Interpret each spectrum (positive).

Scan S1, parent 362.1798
97.063:8[C6H9O+] 99.085:12 105.076:8 119.089:12 121.109:11 123.117:25[C9H15+] 125.058:26[C7H9O2+] 132.088:9 149.053:20 149.073:14 150.063:9 150.099:9 151.073:8 159.117:67[C12H15+] 160.119:22 161.132:8[C12H17+] 163.105:14 165.092:8 165.126:9[C11H17O+ (C5H11NO7 lost)] 167.069:31[C9H11O3+ (C7H17NO5 lost)] 168.073:10 179.104:12 187.109:24 197.122:9 204.952:9 205.121:86[C13H17O2+ (C3H11NO6 lost)] 206.123:13 210.084:11 211.066:19 223.133:100[C13H19O3+ (C3H9NO5 lost)] 224.156:12 229.071:18[C10H13O6+ (C6H15NO2 lost)] 230.033:11 231.109:8 327.146:12 344.154:43
Annotation: Best ion formula, uncertain: C16H28NO8+. Confidence 0.58. RT = 1.9 min

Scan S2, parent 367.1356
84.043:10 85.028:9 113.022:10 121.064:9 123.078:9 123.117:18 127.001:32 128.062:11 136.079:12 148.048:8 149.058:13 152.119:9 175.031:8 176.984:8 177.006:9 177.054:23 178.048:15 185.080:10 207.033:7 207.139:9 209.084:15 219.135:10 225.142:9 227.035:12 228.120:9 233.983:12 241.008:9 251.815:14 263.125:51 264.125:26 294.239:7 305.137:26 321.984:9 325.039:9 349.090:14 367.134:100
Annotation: Best ion formula, uncertain: C16H24NaO8+. A better scan would help confirm this. RT = 1.8 min

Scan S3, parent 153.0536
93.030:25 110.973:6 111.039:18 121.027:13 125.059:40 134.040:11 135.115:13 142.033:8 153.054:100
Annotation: Composition C8H9O3+; not identified further. A better scan would help confirm this. RT = 1.9 min

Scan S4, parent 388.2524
89.058:24[C4H9O2+ (*CCOCCO)] 103.038:16[C4H7O3+] 107.048:14[C7H7O+] 121.065:11[C8H9O+] 123.111:8 125.055:9 149.095:8[C10H13O+] 150.088:9 152.079:10 163.143:8 169.129:8 173.133:10 175.033:8 176.097:10 177.054:100[C10H9O3+] 177.115:16[C11H15NO+•] 178.058:11 184.101:10 191.034:11 205.123:8 207.069:12 207.136:27[C13H19O2+ (C3H19NO7 lost)] 209.148:13 213.076:9[C10H13O5+ (C6H25NO4 lost)] 225.154:16 246.121:8 250.266:13 253.001:11 273.069:12 283.941:28 293.139:12 337.031:12 355.140:9 367.126:10 371.228:93[C16H35O9+ (NH3 lost)] 372.230:30
Annotation: [M+NH4]+ of C16H34O9, probably Octaethylene glycol, OCCOCCOCCOCCOCCOCCOCCOCCO. Class: Organooxygen compounds. A better scan would help confirm this. Confidence 0.84. RT = 1.8 min.
Structure candidates for C16H34O9 [M+NH4]+, most likely first: 84% Octaethylene glycol, OCCOCCOCCOCCOCCOCCOCCOCCO | 16% other

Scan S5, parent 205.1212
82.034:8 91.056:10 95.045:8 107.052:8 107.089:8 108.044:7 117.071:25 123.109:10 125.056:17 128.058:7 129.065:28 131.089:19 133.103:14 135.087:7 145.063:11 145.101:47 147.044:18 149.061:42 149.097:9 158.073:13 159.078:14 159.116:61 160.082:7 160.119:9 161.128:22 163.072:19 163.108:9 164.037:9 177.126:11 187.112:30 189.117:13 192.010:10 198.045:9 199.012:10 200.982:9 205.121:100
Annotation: Composition C13H17O2+; not identified further. A better scan would help confirm this. RT = 1.8 min

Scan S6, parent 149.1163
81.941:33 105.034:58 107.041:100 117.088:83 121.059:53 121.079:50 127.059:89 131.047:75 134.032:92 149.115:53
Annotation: Best ion formula, uncertain: C7H17O3+. A better scan would help confirm this. RT = 1.6 min

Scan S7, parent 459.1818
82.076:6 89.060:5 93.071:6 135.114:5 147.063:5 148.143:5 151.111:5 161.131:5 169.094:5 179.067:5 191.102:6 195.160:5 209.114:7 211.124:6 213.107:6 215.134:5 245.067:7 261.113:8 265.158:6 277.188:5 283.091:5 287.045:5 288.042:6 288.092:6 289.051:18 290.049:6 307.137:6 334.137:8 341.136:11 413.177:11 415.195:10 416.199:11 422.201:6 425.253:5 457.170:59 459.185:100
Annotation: Mass differences fit CH2O2 to 413.177. Small ions: 148.143 C6H18N3O+, 93.071 C7H9+, 89.060 C4H9O2+. RT = 1.9 min

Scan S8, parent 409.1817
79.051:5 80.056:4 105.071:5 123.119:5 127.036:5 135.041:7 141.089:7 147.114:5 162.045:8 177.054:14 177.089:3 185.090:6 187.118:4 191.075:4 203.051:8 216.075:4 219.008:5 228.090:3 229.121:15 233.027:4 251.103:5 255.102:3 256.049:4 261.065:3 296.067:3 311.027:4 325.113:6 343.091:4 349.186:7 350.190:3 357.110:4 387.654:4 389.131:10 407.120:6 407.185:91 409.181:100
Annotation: Best ion formula, uncertain: C16H34KO9+. Another ion of the same compound would help confirm this. RT = 1.8 min

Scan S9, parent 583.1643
85.028:11[C4H5O2+] 107.046:9 121.029:42 163.036:12 163.067:10 177.013:15 177.054:7[C10H9O3+] 191.036:11 193.059:6 195.028:16[C9H7O5+] 205.038:6 219.023:17 235.058:12[C12H11O5+] 249.037:16[C12H9O6+] 250.071:9 261.026:7 271.060:16[C15H11O5+] 279.049:11[C13H11O7+] 291.035:7[C10H11O10+] 297.056:29[C13H13O8+] 313.068:20[C17H13O6+] 323.057:9[C11H15O11+] 325.103:10[C19H17O5+] 331.077:32[C17H15O7+] 332.080:17 353.096:9 367.082:22 395.152:8 415.101:29[C21H19O9+ (C5H12O6 lost)] 416.108:7 433.111:100[C21H21O10+ (C5H10O5 lost)] 434.117:29 451.120:28[C21H23O11+ (C5H8O4 lost)] 452.118:8 494.123:9 581.299:7
Annotation: Best ion formula, uncertain: C26H31O15+. Confidence 0.89. RT = 1.8 min

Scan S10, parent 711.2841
127.041:4 137.061:5 143.002:5 149.066:7 160.110:5 178.053:6 195.031:5 202.094:6 231.103:5 249.048:5 263.120:17 264.130:5 264.154:5 301.143:7[C18H21O4+] 302.122:7 305.142:11 331.128:9 345.097:5[C18H17O7+] 345.128:6[C17H22NaO6+] 364.106:5 366.093:5 367.134:100 367.175:8[C19H27O7+] 368.144:26 371.215:7[C21H32NaO4+] 389.150:6 401.085:7 411.168:5 417.018:6 422.208:5 462.145:5 503.097:5 513.186:6 540.170:5 625.255:6 630.198:5
Annotation: Composition C32H48NaO16+; not identified further. A better scan would help confirm this. Confidence 0.91. RT = 1.9 min

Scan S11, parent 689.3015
119.085:6[C9H11+] 123.115:20 140.067:6 143.080:7 145.064:6[C10H9O+] 149.065:5 159.114:27 161.133:8[C12H17+] 163.076:7 167.068:15 177.052:7 184.132:5 186.051:5 187.108:18 188.118:8 205.120:89[C13H17O2+] 206.123:24 223.131:100[C13H19O3+] 224.136:15 229.068:7[C10H13O6+] 267.100:4[C17H15O3+] 289.130:4 309.132:15[C16H21O6+] 310.165:6 364.163:4 375.114:7 431.086:5 485.083:4 489.131:5 545.277:5 547.226:5 643.313:5 686.191:5 687.255:5 687.288:5 687.345:5
Annotation: Best ion formula, uncertain: C32H49O16+. Confidence 0.62. RT = 1.9 min

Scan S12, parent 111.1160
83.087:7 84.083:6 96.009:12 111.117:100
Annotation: Best ion formula, uncertain: C8H15+. A better scan would help confirm this. RT = 1.8 min

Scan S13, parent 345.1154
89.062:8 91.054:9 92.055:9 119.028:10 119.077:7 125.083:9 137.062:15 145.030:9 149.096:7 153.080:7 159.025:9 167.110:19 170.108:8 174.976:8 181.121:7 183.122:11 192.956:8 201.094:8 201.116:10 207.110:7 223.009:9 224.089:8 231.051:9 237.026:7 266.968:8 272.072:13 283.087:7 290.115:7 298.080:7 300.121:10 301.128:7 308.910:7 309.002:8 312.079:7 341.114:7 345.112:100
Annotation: Best ion formula, uncertain: C13H22NaO9+. Another ion of the same compound would help confirm this. RT = 1.8 min

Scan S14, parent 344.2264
89.057:6 91.057:2 131.070:2 133.085:14[C6H13O3+ (*CCOCCOCCO)] 135.100:2 147.026:3 171.098:3 177.111:11[C8H17O4+ (*CCOCCOCCOCCO)] 186.063:3 187.114:3 209.061:2 219.011:2 221.137:4 265.067:2 295.104:2 301.124:2 309.195:2 311.077:8 327.199:100[C14H31O8+ (NH3 lost)] 328.207:12 329.182:3 344.231:6
Annotation: [M+NH4]+ of C14H30O8, probably heptaethylene glycol, OCCOCCOCCOCCOCCOCCOCCO. Class: Organooxygen compounds. A better scan would help confirm this. Confidence 0.89. RT = 1.6 min.
Structure candidates for C14H30O8 [M+NH4]+, most likely first: 89% heptaethylene glycol, OCCOCCOCCOCCOCCOCCOCCO | 11% other

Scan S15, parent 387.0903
145.028:25[C9H5O2+] 146.033:3 149.060:4 177.054:100[C10H9O3+] 178.057:10
Annotation: Tentatively O-Feruloylgalactaric acid, COc1cc(C=CC(=O)OC(C(=O)O)C(O)C(O)C(O)C(=O)O)ccc1O (C16H18O11, [M+H]+). Confidence 0.50. RT = 1.7 min.
Structure candidates for C16H18O11 [M+H]+, most likely first: 50% O-Feruloylgalactaric acid, COc1cc(C=CC(=O)OC(C(=O)O)C(O)C(O)C(O)C(=O)O)ccc1O | 50% other

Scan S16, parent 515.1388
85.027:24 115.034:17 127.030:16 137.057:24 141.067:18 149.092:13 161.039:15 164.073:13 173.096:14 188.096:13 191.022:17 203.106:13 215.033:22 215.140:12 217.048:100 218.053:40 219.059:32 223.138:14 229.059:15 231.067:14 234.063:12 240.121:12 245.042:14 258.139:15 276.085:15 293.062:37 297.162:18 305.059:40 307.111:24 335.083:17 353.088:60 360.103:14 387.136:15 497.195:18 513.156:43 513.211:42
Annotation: Best ion formula, uncertain: C22H27O14+. A better scan would help confirm this. Some main peaks are unassigned, so the spectrum may be mixed. RT = 1.9 min

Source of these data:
Organism: Citrus sinensis
Mass spectrometer: maXis 4G
Sample: extract: ethanol (100%); material: leaf
Project: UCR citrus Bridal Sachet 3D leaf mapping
